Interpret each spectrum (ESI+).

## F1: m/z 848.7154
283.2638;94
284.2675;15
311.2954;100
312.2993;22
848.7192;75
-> [M+NH4]+ of C48H94O10; a weak lead is CCCCCCCCCCCCCCCCCC(=O)OCCOCCOCCOCCOCCOCCOCCOC(=O)CCCCCCCCCCCCCCC or something close to it. Likely class: Glycerolipids. Confidence 0.53. RT = 7.1 min.
Chance of each structure for C48H94O10 [M+NH4]+: CCCCCCCCCCCCCCCCCC(=O)OCCOCCOCCOCCOCCOCCOCCOC(=O)CCCCCCCCCCCCCCC: 46% | something else: 54%
Annotated peaks: m/z 283.2638 C18H35O2+ | m/z 311.2954 C20H39O2+ | m/z 848.7192 precursor

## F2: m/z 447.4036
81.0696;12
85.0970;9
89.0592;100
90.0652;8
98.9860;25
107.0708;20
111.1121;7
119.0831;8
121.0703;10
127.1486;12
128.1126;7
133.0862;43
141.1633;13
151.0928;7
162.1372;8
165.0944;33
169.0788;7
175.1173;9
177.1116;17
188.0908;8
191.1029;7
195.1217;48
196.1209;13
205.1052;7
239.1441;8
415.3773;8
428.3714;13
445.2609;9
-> Ion formula probably C26H55O5+. This scan alone may not settle the call. Confidence 0.73. RT = 7.1 min.
Chance of each structure for C26H54O5 [M+H]+: 2-[2-[2-(2-octadecoxyethoxy)ethoxy]ethoxy]ethanol, CCCCCCCCCCCCCCCCCCOCCOCCOCCOCCO: 24% | 1-[2-[2-[2-(2-octoxyethoxy)ethoxy]ethoxy]ethoxy]decane, CCCCCCCCCCOCCOCCOCCOCCOCCCCCCCC: 3% | 1-[2-[2-[2-(2-pentoxyethoxy)ethoxy]ethoxy]ethoxy]tridecane, CCCCCCCCCCCCCOCCOCCOCCOCCOCCCCC: 3% | something else: 70%
Annotated peaks: m/z 81.0696 C6H9+ | m/z 107.0708 C4H11O3+ | m/z 127.1486 C9H19+ | m/z 141.1633 C10H21+ | m/z 415.3773 C25H51O4+ (CH4O lost)

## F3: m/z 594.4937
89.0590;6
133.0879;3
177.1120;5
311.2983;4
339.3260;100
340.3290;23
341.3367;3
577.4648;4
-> C32H68NO8+; most likely C32H64O8 as [M+NH4]+. No structure assigned. Much of the strong signal is not assigned to this ion. RT = 7.2 min

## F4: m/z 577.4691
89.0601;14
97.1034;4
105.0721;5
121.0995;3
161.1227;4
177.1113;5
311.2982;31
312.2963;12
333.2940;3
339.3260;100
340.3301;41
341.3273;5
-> Ion formula probably C32H65O8+. Another ion of the same compound would help confirm this. Confidence 0.65. RT = 7.2 min.
Annotated peaks: m/z 339.3260 C22H43O2+

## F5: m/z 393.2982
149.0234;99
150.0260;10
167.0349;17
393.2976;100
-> C22H42NaO4+; most likely C22H42O4 as [M+Na]+. No structure assigned. RT = 7.2 min

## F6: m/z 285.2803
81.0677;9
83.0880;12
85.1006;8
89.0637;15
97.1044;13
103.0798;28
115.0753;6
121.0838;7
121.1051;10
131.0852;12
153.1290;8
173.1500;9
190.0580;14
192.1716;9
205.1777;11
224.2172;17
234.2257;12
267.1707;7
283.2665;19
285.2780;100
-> Ion formula probably C18H37O2+. Much of the strong signal is not assigned to this ion. RT = 7.2 min

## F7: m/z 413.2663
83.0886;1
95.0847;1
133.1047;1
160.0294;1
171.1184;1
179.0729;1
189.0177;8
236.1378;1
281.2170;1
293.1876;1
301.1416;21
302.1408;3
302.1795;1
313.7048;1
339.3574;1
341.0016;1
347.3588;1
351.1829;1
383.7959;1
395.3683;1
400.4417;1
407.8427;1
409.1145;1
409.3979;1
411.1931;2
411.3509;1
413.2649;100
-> [M+Na]+ of C24H38O4; a weak lead is Dioctyl Phthalate, CCCCCCCCOC(=O)c1ccccc1C(=O)OCCCCCCCC or something close to it. Likely class: Benzene and substituted derivatives. Confidence 0.58. RT = 7.3 min.
Chance of each structure for C24H38O4 [M+Na]+: Dioctyl Phthalate, CCCCCCCCOC(=O)c1ccccc1C(=O)OCCCCCCCC: 58% | Diisooctyl phthalate, CC(C)CCCCCOC(=O)c1ccccc1C(=O)OCCCCCC(C)C: 10% | CCCCCCC(C)OC(=O)c1ccccc1C(=O)OC(C)CCCCCC: 5% | something else: 27%
Annotated peaks: m/z 171.1184 C13H15+ | m/z 301.1416 C16H22NaO4+ | m/z 413.2649 precursor

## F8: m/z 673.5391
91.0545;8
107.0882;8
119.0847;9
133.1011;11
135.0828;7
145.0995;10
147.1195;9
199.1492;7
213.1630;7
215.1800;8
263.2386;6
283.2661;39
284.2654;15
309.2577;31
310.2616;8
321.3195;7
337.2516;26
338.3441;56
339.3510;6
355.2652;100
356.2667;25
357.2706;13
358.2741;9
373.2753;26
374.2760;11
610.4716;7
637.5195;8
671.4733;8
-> C42H73O6+; most likely C42H72O6 as [M+H]+. No structure assigned. Likely class: Steroids and steroid derivatives. This scan alone may not settle the call. Confidence 0.91. RT = 7.4 min.
Chance of each structure for C42H72O6 [M+H]+: CCCCCCC(O)CCCCCCCCCCC(=O)OC1CCC2(C)C(CCC3C2CC(=O)C2(C)C(C(C)CCC(=O)O)CCC32)C1 (in silico): 5% | CCCCCCCCC=CCCCCCCCC(=O)OC1CCC2(C)C(C1)CC(O)C1C2CC(O)C2(C)C(C(C)CCC(=O)O)CCC12: 3% | CCCCCCC(O)CCCCCCCCCCC(=O)OC1CCC2(C)C(C1)C(=O)CC1C2CCC2(C)C(C(C)CCC(=O)O)CCC12 (in silico): 3% | something else: 89%
Annotated peaks: m/z 91.0545 C7H7+ | m/z 133.1011 C10H13+ | m/z 199.1492 C15H19+ | m/z 213.1630 C16H21+ | m/z 215.1800 C16H23+ | m/z 263.2386 C18H31O+ | m/z 309.2577 C23H33+ | m/z 337.2516 C24H33O+ | m/z 355.2652 C24H35O2+ | m/z 373.2753 C24H37O3+ | m/z 637.5195 C42H69O4+ (2 H2O lost)

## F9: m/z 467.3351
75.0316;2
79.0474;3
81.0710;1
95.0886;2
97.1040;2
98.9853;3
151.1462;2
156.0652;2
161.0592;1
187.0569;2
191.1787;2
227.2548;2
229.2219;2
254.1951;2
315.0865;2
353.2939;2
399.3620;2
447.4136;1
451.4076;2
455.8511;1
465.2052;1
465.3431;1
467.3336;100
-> Ion formula probably C25H48NaO6+. Another ion of the same compound would help confirm this. RT = 7.4 min

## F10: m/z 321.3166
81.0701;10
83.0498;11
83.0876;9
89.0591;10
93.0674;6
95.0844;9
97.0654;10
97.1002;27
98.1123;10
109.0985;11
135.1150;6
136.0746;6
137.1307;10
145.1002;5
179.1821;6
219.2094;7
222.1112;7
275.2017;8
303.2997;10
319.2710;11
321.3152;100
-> Ion formula C22H41O+; adduct and structure open. This scan alone may not settle the call. RT = 7.4 min

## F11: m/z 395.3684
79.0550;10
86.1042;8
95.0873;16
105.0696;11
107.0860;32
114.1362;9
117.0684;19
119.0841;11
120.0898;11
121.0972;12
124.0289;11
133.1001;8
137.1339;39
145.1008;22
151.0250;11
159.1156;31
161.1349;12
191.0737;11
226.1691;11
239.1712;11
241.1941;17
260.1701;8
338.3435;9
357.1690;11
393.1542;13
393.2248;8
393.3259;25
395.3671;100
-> Ion formula C29H47+; adduct and structure open. This scan alone may not settle the call. RT = 7.4 min

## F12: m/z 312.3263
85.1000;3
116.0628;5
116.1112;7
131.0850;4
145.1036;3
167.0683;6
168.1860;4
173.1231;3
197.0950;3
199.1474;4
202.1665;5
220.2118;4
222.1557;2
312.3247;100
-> Ion formula probably C20H42NO+. This scan alone may not settle the call. RT = 7.4 min

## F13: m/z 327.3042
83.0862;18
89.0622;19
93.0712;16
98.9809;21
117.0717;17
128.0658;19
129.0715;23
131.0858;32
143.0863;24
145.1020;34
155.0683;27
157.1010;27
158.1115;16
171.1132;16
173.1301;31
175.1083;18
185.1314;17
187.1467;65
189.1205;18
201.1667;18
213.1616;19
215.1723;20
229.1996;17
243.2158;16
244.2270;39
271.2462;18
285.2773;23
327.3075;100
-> Ion formula probably C24H39+. Much of the strong signal is not assigned to this ion. RT = 7.5 min

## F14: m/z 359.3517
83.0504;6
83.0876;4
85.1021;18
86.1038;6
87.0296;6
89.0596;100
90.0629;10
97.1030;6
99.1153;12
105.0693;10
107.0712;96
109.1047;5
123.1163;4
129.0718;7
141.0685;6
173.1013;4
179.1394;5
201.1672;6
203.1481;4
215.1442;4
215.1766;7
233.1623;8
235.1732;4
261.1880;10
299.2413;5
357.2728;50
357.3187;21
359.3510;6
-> C22H47O3+; most likely C22H46O3 as [M+H]+. No structure assigned. This scan alone may not settle the call. Confidence 0.92. RT = 7.5 min.
Chance of each structure for C22H46O3 [M+H]+: 2-(2-octadecoxyethoxy)ethanol, CCCCCCCCCCCCCCCCCCOCCOCCO: 46% | 2-[2-(16-methylheptadecoxy)ethoxy]ethanol, CC(C)CCCCCCCCCCCCCCCOCCOCCO: 3% | 2-methoxy-3-octadecoxypropan-1-ol, CCCCCCCCCCCCCCCCCCOCC(CO)OC: 3% | something else: 48%
Annotated peaks: m/z 83.0504 C5H7O+ | m/z 85.1021 C6H13+ | m/z 107.0712 C4H11O3+ | m/z 123.1163 C9H15+ | m/z 359.3510 precursor

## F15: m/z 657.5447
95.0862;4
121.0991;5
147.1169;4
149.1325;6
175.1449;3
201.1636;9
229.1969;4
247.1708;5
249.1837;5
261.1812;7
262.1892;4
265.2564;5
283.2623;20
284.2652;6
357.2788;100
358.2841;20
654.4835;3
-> C42H73O5+; most likely C42H72O5 as [M+H]+. No structure assigned. Likely class: Steroids and steroid derivatives. Confidence 0.80. RT = 7.5 min.
Chance of each structure for C42H72O5 [M+H]+: CCCCCCCCC=CCCCCCCCC(=O)OC1CCC2(C)C(CCC3C2CC(O)C2(C)C(C(C)CCC(=O)O)CCC32)C1: 30% | CCCCCCCCC=CCCCCCCCC(=O)OC1CCC2(C)C(C1)CC(O)C1C2CCC2(C)C(C(C)CCC(=O)O)CCC12 (in silico): 7% | something else: 63%
Annotated peaks: m/z 149.1325 C11H17+ | m/z 201.1636 C15H21+ | m/z 247.1708 C16H23O2+ | m/z 283.2623 C18H35O2+ | m/z 357.2788 C24H37O2+

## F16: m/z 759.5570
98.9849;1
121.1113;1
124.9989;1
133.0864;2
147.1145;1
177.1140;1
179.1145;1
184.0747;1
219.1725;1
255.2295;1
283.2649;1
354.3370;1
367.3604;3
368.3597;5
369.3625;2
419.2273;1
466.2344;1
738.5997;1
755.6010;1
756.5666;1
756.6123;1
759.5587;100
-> Ion formula probably C40H80NaO11+. Another ion of the same compound would help confirm this. RT = 7.5 min

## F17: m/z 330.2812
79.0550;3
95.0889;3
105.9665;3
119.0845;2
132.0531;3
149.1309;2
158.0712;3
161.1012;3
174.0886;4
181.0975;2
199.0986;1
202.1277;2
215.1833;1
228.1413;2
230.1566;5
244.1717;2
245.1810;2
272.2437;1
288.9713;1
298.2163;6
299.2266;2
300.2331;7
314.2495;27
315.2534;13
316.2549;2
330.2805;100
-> Ion formula probably C22H36NO+. This scan alone may not settle the call. Confidence 0.74. RT = 7.6 min.
Annotated peaks: m/z 79.0550 C6H7+ | m/z 244.1717 C16H22NO+ (C6H14 lost) | m/z 300.2331 C20H30NO+ (C2H6 lost) | m/z 314.2495 C21H32NO+ (CH4 lost) | m/z 330.2805 precursor

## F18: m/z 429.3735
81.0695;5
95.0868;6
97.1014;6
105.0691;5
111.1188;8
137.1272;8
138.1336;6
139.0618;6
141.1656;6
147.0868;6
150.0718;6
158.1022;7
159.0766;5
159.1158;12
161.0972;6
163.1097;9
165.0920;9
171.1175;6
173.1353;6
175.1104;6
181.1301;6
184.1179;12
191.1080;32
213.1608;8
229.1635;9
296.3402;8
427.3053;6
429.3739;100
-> Ion formula probably C29H49O2+. RT = 7.6 min

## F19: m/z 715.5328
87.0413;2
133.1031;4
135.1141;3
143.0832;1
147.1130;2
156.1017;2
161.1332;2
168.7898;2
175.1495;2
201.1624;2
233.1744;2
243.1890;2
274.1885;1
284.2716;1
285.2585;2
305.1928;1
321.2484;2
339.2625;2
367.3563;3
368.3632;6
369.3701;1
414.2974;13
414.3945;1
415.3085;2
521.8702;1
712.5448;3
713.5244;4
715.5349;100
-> Ion formula probably C38H76NaO10+. Another ion of the same compound would help confirm this. RT = 7.6 min

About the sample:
Species: Homo sapiens
Acquired on: maXis
Method: RP C18 LC-MS/MS positive, maXis qTOF
Extract: 90% ethanol
Material: feces (swab extract)
Title: AMG 500 antibiotics 09222016
MassIVE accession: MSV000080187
